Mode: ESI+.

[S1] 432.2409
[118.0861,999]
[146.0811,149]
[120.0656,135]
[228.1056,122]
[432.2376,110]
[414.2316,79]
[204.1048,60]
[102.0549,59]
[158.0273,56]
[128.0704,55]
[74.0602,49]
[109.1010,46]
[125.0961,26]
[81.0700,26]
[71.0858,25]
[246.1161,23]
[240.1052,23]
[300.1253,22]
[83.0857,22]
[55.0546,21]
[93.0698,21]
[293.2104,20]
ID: Tentative composition C21H38NO6S+. The call may need more than this one scan. Confidence 0.52. Retention time: 4.0 min.
Fragment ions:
  m/z 74.0602 C3H8NO+
  m/z 102.0549 C4H8NO2+
  m/z 109.1010 C8H13+
  m/z 118.0861 C5H12NO2+
  m/z 120.0656 C4H10NO3+
  m/z 128.0704 C6H10NO2+
  m/z 146.0811 C6H12NO3+
  m/z 158.0273 C6H8NO2S+
  m/z 204.1048 C9H18NO2S+
  m/z 228.1056 C11H18NO2S+
  m/z 414.2316 C21H36NO5S+
  m/z 432.2376 C21H38NO6S+ (precursor)

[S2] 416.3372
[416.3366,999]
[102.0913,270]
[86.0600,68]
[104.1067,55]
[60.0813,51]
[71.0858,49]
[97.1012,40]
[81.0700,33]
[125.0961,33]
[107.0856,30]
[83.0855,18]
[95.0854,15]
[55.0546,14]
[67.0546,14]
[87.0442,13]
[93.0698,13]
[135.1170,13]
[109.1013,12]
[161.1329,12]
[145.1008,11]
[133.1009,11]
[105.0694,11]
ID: Tentative composition C23H46NO5+. Confidence 0.85. Retention time: 4.0 min.
Fragment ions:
  m/z 55.0546 C4H7+
  m/z 60.0813 C3H10N+
  m/z 67.0546 C5H7+
  m/z 71.0858 C5H11+
  m/z 81.0700 C6H9+
  m/z 83.0855 C6H11+
  m/z 86.0600 C4H8NO+
  m/z 87.0442 C4H7O2+
  m/z 93.0698 C7H9+
  m/z 95.0854 C7H11+
  m/z 97.1012 C7H13+
  m/z 102.0913 C5H12NO+
  m/z 104.1067 C5H14NO+
  m/z 105.0694 C8H9+
  m/z 107.0856 C8H11+
  m/z 109.1013 C8H13+
  m/z 125.0961 C8H13O+
  m/z 133.1009 C10H13+
  m/z 135.1170 C10H15+
  m/z 145.1008 C11H13+
  m/z 161.1329 C12H17+
  m/z 416.3366 C23H46NO5+ (precursor)

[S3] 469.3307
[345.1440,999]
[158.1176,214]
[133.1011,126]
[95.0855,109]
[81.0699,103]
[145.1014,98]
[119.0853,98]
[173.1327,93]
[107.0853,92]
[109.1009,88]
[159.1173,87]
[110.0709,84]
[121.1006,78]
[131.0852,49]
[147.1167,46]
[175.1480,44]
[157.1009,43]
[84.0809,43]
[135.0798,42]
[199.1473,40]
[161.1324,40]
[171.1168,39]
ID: Ion formula C30H45O4+; adduct and structure open. Much of the strong signal is not assigned to this ion. Retention time: 4.0 min.

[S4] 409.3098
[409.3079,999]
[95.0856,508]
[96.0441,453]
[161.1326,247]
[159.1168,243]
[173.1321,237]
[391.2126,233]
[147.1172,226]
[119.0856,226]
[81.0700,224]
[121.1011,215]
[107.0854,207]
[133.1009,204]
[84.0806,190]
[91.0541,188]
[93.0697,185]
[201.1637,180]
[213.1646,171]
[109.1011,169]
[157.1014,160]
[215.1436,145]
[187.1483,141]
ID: By mass alone: 173.1321 C13H17+, 161.1326 C12H17+, 159.1168 C12H15+, 157.1014 C12H13+, 147.1172 C11H15+, 133.1009 C10H13+, 121.1011 C9H13+, 119.0856 C9H11+, 109.1011 C8H13+, 107.0854 C8H11+, 96.0441 C5H6NO+, 95.0856 C7H11+, 93.0697 C7H9+, 91.0541 C7H7+, 84.0806 C5H10N+, 81.0700 C6H9+. Commonly read as 91.0541 (benzyl or tropylium), 84.0806 (lysine or pipecolate immonium), though other structures fit. Retention time: 4.0 min.

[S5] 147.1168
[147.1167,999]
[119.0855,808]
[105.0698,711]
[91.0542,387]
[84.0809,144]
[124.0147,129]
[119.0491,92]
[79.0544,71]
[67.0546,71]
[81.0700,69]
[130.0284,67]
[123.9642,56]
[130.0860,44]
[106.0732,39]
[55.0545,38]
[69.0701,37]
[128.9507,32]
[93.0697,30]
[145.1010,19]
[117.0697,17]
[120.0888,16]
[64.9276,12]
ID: Losses from the precursor: C2H4 to 119.0855, C3H6 to 105.0698, C4H8 to 91.0542. By mass alone: 119.0855 C9H11+, 105.0698 C8H9+, 91.0542 C7H7+, 81.0700 C6H9+, 79.0544 C6H7+, 67.0546 C5H7+. Commonly read as 91.0542 (benzyl or tropylium), though other structures fit. Retention time: 4.1 min.

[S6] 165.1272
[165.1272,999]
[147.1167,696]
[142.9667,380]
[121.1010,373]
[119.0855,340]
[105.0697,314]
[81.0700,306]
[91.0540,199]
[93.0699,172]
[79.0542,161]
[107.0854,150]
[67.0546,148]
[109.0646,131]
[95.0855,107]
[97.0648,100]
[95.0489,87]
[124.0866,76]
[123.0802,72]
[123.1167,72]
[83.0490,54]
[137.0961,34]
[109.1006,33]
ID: C11H17O+; most likely C11H16O as [M+H]+. No structure assigned. Class: Organooxygen compounds. Confidence 0.80. Retention time: 4.1 min.
Fragment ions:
  m/z 67.0546 C5H7+
  m/z 79.0542 C6H7+
  m/z 81.0700 C6H9+
  m/z 83.0490 C5H7O+
  m/z 91.0540 C7H7+
  m/z 93.0699 C7H9+
  m/z 95.0489 C6H7O+
  m/z 95.0855 C7H11+
  m/z 97.0648 C6H9O+
  m/z 105.0697 C8H9+
  m/z 107.0854 C8H11+
  m/z 109.0646 C7H9O+
  m/z 109.1006 C8H13+
  m/z 119.0855 C9H11+
  m/z 121.1010 C9H13+
  m/z 123.0802 C8H11O+
  m/z 123.1167 C9H15+
  m/z 137.0961 C9H13O+
  m/z 147.1167 C11H15+
  m/z 165.1272 C11H17O+ (precursor)
Candidates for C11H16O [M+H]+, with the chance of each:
  bicyclo[5.3.1]undec-7-en-2-one, O=C1CCCCC2=CCCC1C2 (0.10)
  not listed (0.90)

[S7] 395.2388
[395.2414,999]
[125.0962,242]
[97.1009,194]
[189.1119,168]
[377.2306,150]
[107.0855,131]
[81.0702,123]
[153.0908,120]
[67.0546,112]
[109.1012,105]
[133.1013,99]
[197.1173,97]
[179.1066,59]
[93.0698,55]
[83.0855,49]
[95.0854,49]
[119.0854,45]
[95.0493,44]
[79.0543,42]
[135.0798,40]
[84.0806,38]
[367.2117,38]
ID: Ranked ion formulas (unconfirmed): C17H35N2O8+ (score 0.56, explains 94%). If right, neutral C17H34N2O8, [M+H]+. If C17H35N2O8+: fragment formulas: 197.1173 C11H17O3+, 189.1119 C9H17O4+, 179.1066 C11H15O2+, 153.0908 C9H13O2+, 135.0798 C9H11O+, 133.1013 C10H13+, 125.0962 C8H13O+, 119.0854 C9H11+, 109.1012 C8H13+, 107.0855 C8H11+, 97.1009 C7H13+, 95.0854 C7H11+, 95.0493 C6H7O+, 93.0698 C7H9+, 84.0806 C5H10N+, 83.0855 C6H11+, 81.0702 C6H9+, 79.0543 C6H7+, 67.0546 C5H7+. Retention time: 4.1 min.

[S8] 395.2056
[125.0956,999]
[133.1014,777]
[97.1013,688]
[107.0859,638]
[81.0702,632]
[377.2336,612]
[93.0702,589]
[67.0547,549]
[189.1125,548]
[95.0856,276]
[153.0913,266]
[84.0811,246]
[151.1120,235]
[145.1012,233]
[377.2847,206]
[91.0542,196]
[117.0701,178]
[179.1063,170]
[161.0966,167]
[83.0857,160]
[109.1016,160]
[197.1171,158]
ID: By mass alone: 153.0913 C9H13O2+, 151.1120 C10H15O+, 145.1012 C11H13+, 133.1014 C10H13+, 117.0701 C9H9+, 109.1016 C8H13+, 107.0859 C8H11+, 97.1013 C7H13+, 95.0856 C7H11+, 93.0702 C7H9+, 91.0542 C7H7+, 84.0811 C5H10N+, 83.0857 C6H11+, 81.0702 C6H9+, 67.0547 C5H7+. Commonly read as 91.0542 (benzyl or tropylium), 84.0811 (lysine or pipecolate immonium), though other structures fit. Retention time: 4.1 min.

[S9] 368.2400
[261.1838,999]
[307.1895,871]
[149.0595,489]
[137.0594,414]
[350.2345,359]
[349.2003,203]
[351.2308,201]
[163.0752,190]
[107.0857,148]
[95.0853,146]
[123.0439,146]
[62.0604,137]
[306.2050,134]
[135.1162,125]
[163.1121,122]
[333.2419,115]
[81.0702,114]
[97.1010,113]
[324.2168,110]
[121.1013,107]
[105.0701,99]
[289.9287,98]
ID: By mass alone: 163.1121 C11H15O+, 135.1162 C10H15+, 123.0439 C7H7O2+, 121.1013 C9H13+, 107.0857 C8H11+, 105.0701 C8H9+, 97.1010 C7H13+, 95.0853 C7H11+, 81.0702 C6H9+, 62.0604 C2H8NO+. Retention time: 4.1 min.

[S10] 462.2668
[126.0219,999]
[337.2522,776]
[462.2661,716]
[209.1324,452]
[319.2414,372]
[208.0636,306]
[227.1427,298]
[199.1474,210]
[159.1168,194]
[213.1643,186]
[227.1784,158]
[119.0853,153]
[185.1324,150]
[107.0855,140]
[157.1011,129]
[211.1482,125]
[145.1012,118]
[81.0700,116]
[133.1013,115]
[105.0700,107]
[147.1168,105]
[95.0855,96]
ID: Tentative composition C26H40NO4S+. Confidence 0.64. Retention time: 4.1 min.
Fragment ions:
  m/z 81.0700 C6H9+
  m/z 95.0855 C7H11+
  m/z 105.0700 C8H9+
  m/z 107.0855 C8H11+
  m/z 119.0853 C9H11+
  m/z 126.0219 C2H8NO3S+
  m/z 133.1013 C10H13+
  m/z 145.1012 C11H13+
  m/z 147.1168 C11H15+
  m/z 157.1011 C12H13+
  m/z 159.1168 C12H15+
  m/z 185.1324 C14H17+
  m/z 199.1474 C15H19+
  m/z 208.0636 C7H14NO4S+
  m/z 209.1324 C16H17+
  m/z 211.1482 C16H19+
  m/z 213.1643 C16H21+
  m/z 227.1427 C16H19O+
  m/z 227.1784 C17H23+
  m/z 319.2414 C24H31+
  m/z 337.2522 C24H33O+
  m/z 462.2661 C26H40NO4S+ (precursor)

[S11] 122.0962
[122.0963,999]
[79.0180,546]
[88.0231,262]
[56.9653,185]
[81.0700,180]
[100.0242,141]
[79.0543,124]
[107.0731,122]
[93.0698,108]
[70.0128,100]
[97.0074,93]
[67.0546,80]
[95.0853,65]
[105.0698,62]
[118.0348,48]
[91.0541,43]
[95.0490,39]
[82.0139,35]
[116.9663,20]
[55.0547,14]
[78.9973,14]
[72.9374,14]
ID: Ion formula C8H12N+; adduct and structure open. Retention time: 4.1 min.

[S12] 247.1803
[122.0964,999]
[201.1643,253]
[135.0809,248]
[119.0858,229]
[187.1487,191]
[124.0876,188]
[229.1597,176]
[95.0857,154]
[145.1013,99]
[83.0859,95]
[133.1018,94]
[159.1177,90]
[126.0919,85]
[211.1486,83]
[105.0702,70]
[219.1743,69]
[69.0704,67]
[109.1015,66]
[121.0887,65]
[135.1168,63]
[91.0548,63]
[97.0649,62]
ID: Ion formula C15H23N2O+; adduct and structure open. A better scan would help confirm this. Confidence 0.96. Retention time: 4.1 min.
Fragment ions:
  m/z 69.0704 C5H9+
  m/z 83.0859 C6H11+
  m/z 91.0548 C7H7+
  m/z 95.0857 C7H11+
  m/z 97.0649 C6H9O+
  m/z 105.0702 C8H9+
  m/z 109.1015 C8H13+
  m/z 119.0858 C9H11+
  m/z 122.0964 C8H12N+
  m/z 126.0919 C7H12NO+
  m/z 133.1018 C10H13+
  m/z 135.0809 C9H11O+
  m/z 135.1168 C10H15+
  m/z 145.1013 C11H13+
  m/z 159.1177 C12H15+
  m/z 187.1487 C14H19+

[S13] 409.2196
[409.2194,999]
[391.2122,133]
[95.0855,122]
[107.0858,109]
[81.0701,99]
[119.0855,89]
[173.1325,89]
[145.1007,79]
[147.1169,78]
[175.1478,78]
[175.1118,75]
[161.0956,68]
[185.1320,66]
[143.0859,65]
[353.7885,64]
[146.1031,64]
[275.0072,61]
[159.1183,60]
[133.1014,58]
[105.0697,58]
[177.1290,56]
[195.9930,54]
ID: Tentative composition C22H33O7+. A better scan would help confirm this. Confidence 0.75. Retention time: 4.1 min.
Fragment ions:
  m/z 81.0701 C6H9+
  m/z 95.0855 C7H11+
  m/z 105.0697 C8H9+
  m/z 107.0858 C8H11+
  m/z 119.0855 C9H11+
  m/z 133.1014 C10H13+
  m/z 143.0859 C11H11+
  m/z 145.1007 C11H13+
  m/z 147.1169 C11H15+
  m/z 161.0956 C11H13O+
  m/z 173.1325 C13H17+
  m/z 175.1118 C12H15O+
  m/z 175.1478 C13H19+
  m/z 185.1320 C14H17+
  m/z 391.2122 C22H31O6+
  m/z 409.2194 C22H33O7+ (precursor)

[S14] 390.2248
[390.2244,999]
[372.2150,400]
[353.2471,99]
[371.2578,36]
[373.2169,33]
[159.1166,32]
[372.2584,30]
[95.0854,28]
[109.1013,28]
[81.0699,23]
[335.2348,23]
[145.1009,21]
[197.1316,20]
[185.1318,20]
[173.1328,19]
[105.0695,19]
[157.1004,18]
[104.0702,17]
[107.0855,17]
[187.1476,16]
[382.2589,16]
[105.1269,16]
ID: Tentative composition C20H33NNaO5+. Confidence 0.51. Retention time: 4.2 min.
Fragment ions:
  m/z 81.0699 C6H9+
  m/z 95.0854 C7H11+
  m/z 104.0702 C4H10NO2+
  m/z 105.0695 C8H9+
  m/z 107.0855 C8H11+
  m/z 109.1013 C8H13+
  m/z 145.1009 C11H13+
  m/z 157.1004 C12H13+
  m/z 159.1166 C12H15+
  m/z 173.1328 C13H17+
  m/z 185.1318 C14H17+
  m/z 187.1476 C14H19+
  m/z 197.1316 C15H17+
  m/z 372.2150 C20H31NNaO4+
  m/z 390.2244 C20H33NNaO5+ (precursor)

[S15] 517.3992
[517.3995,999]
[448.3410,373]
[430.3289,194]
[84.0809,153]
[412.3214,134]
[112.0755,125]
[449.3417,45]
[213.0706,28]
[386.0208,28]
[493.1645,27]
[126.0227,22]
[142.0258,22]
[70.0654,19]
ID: Tentative composition C31H53N2O4+. May be an in-source fragment. Confidence 0.64. Retention time: 4.2 min.
Fragment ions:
  m/z 70.0654 C4H8N+
  m/z 84.0809 C5H10N+
  m/z 112.0755 C6H10NO+
  m/z 213.0706 C17H9+
  m/z 412.3214 C27H42NO2+
  m/z 448.3410 C27H46NO4+
  m/z 517.3995 C31H53N2O4+ (precursor)

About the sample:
Source: Mus musculus
Mass spectrometer: Q Exactive
Preparation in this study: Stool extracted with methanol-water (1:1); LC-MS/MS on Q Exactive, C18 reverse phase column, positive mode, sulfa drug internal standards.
Sample metadata: material: stool; extract: methanol-water (1:1); latitude and longitude as deposited: 42.06 N, 87.67 W; method: C18 reverse phase, positive mode, Q Exactive; sleep: ad libitum; treatment: BBS (control); strain: C57BL/6N; time: surgery
Dataset: ONR Primary - Stool
